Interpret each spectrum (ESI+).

{"Title": 1, "PrecursorMz": 333.1551, "peaks": [[291.1436, 100.0, "C14H19N4O3+ (loss of C2H2O)"], [122.0584, 55.8, "C7H8NO+"], [333.1539, 54.7, "C16H21N4O4+ (precursor)"], [247.1526, 50.3, "C13H19N4O+ (loss of C3H2O3)"], [109.0755, 43.2, "C6H9N2+"], [153.0651, 34.2, "C7H9N2O2+"], [170.0899, 27.7], [292.1469, 16.4], [96.0680, 15.0], [126.1025, 11.4, "C6H12N3+"], [248.1614, 6.8], [171.0929, 5.8], [180.1116, 5.4, "C9H14N3O+"], [245.1379, 5.0, "C13H17N4O+ (loss of C3H4O3)"], [131.0025, 4.3], [94.0643, 4.2, "C6H8N+"], [97.0740, 4.2], [110.0780, 4.1]]}
Result: Tentative composition C16H21N4O4+. Class: Carboxylic acids and derivatives. Estimated probability 0.86. Retention time: 91 s.

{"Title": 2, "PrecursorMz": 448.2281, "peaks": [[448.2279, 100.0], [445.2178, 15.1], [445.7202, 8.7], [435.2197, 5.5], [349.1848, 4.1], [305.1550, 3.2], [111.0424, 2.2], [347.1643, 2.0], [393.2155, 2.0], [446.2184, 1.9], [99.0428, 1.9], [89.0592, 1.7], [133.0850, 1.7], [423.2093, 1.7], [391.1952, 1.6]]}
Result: Low-mass fragments fit 133.0850 C6H13O3+, 89.0592 C4H9O2+. Retention time: 251 s.

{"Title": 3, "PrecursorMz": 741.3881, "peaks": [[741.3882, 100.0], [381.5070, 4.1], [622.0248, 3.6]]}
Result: Tentative composition C36H53N8O9+. A better scan would help confirm this. Retention time: 241 s.

{"Title": 4, "PrecursorMz": 456.1435, "peaks": [[130.0476, 100.0], [207.0447, 45.9], [181.0317, 41.0], [224.0737, 38.2, "C7H14NO7+"], [148.0500, 25.8, "C7H6N3O+"], [189.0357, 18.9, "C11H9OS+"], [163.0182, 13.4, "C7H5N3S+•"], [208.0509, 11.0], [166.0085, 10.4], [112.0361, 10.0], [151.0177, 9.2], [310.0707, 9.2, "C14H16NO5S+"], [84.0456, 9.0], [153.0378, 7.0, "C4H9O6+"], [129.0633, 6.2], [182.0321, 6.1], [161.0380, 6.0], [225.0775, 6.0], [74.0083, 5.7], [149.0561, 5.6], [327.1022, 5.3], [381.1065, 5.0, "C17H21N2O6S+ (loss of C2H5NO2)"]]}
Result: Likely formula C19H25N3O8S ([M+H]+, ion C19H26N3O8S+). Class: Carboxylic acids and derivatives. Estimated probability 0.96. Retention time: 211 s.
Possible structures for C19H25N3O8S [M+H]+ (probability): CC=Cc1ccc(O)c(O)c1SCC(NC(=O)CCC(N)C(=O)O)C(=O)NCC(=O)O (in silico): 6%; C=CCc1cc(O)c(O)c(SCC(NC(=O)CCC(N)C(=O)O)C(=O)NCC(=O)O)c1 (in silico): 6%; something else: 88%

{"Title": 5, "PrecursorMz": 263.1102, "peaks": [[132.0755, 100.0, "C4H10N3O2+"], [152.0206, 67.8], [136.0459, 21.9], [90.0543, 14.0, "C3H8NO2+"], [263.1109, 10.7, "C10H16N4NaO3+ (precursor)"], [133.0778, 9.3], [154.0589, 6.6], [122.0699, 5.2, "C6H8N3+"], [124.0876, 3.8]]}
Result: Likely Anserine, Cn1cncc1CC(NC(=O)CCN)C(=O)O (C10H16N4O3, [M+Na]+). Class: Peptidomimetics. Another ion of the same compound would help confirm this. Estimated probability 0.83. Retention time: 14 s.

{"Title": 6, "PrecursorMz": 170.0899, "peaks": [[96.0676, 100.0], [95.0599, 77.7, "C5H7N2+ (loss of C2H5NO2)"], [109.0752, 52.2, "C6H9N2+ (loss of CH3NO2)"], [97.0736, 17.7], [125.0695, 9.0, "C6H9N2O+ (loss of CH3NO)"], [170.0909, 6.6, "C7H12N3O2+ (precursor)"], [124.0844, 5.8], [83.0597, 5.5, "C4H7N2+ (loss of C3H5NO2)"], [126.1002, 5.2], [110.0785, 4.4], [153.0638, 4.2, "C7H9N2O2+ (loss of NH3)"], [128.0564, 4.0], [81.0444, 4.0], [68.0506, 3.8], [107.0603, 3.2]]}
Result: Likely formula C7H11N3O2 ([M+H]+, ion C7H12N3O2+). Estimated probability 0.89. Retention time: 13 s.
Possible structures for C7H11N3O2 [M+H]+ (probability): 1-Methyl-L-histidine, Cn1cnc(CC(N)C(=O)O)c1: 29%; 3-methylhistidine, Cn1cncc1CC(N)C(=O)O: 12%; something else: 59%

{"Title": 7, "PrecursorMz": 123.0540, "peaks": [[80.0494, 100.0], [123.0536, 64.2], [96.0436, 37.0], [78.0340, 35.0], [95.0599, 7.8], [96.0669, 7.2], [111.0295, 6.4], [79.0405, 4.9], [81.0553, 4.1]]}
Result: Precursor loses HCN to 96.0436. Low-mass fragments fit 95.0599 C5H7N2+, 80.0494 C5H6N+, 78.0340 C5H4N+. Retention time: 19 s.

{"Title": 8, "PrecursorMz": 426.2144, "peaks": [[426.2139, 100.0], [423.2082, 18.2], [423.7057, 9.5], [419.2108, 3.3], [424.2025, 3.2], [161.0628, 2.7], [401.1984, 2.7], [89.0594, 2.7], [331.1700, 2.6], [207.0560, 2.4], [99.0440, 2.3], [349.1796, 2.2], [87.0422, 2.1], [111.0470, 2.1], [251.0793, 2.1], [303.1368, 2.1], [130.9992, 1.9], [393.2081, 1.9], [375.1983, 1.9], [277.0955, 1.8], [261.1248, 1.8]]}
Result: Low-mass fragments fit 99.0440 C5H7O2+, 89.0594 C4H9O2+. Retention time: 247 s.

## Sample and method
Source given for the study: food metagenome
Mass spectrometer: maXis
Setting: solid material, frozen
Method: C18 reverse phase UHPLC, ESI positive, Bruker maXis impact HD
Material: Turkey_NFS
Extract: ethanol-water (19:1)
Dataset: GFOP - Food - Beverage - Data set 1
MassIVE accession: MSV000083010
